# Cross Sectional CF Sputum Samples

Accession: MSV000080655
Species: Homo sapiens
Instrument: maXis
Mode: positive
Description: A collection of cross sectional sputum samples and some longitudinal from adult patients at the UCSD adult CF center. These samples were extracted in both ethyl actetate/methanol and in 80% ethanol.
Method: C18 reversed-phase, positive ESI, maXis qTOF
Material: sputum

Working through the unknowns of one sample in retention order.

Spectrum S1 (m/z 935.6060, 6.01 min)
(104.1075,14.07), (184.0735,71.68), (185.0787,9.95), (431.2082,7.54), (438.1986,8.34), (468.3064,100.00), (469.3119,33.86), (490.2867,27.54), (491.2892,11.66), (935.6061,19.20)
Tentatively the lipid LPC 14:0 (C22H46NO7P, [2M+H]+). This ion alone may not settle the call. Confidence 0.59.

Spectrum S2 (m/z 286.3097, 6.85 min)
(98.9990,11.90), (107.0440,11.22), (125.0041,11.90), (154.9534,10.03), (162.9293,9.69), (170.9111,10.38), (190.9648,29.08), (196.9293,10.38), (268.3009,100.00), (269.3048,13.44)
Tentatively the lipid SPB 18:0;O (C18H39NO, [M+H]+). Much of the strong signal is not assigned to this ion.

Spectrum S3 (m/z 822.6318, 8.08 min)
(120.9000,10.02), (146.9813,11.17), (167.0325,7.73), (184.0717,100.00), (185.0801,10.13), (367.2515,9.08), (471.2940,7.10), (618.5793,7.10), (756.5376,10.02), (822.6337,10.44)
Ion formula probably C48H89NO7P+. Confidence 0.58.

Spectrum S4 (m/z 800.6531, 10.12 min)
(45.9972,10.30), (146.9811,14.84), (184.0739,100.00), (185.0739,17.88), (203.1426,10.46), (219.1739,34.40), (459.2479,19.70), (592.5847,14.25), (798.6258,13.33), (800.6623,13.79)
Likely the lipid PC O-38:2 (C46H90NO7P, [M+H]+). Confidence 0.75.

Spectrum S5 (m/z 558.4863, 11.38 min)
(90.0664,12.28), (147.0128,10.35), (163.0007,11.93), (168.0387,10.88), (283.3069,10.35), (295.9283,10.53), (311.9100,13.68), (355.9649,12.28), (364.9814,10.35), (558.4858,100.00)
Ion formula probably C34H65NNaO3+. This ion alone may not settle the call.

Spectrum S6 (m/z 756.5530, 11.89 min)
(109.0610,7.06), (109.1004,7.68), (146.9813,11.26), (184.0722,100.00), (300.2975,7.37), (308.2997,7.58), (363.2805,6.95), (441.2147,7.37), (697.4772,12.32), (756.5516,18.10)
Losses from the precursor: C3H9N to 697.4772. Ion C42H79NO8P+, likely [M+H]+ of C42H78NO8P; structure open. Class: Glycerophospholipids. Confidence 0.84.
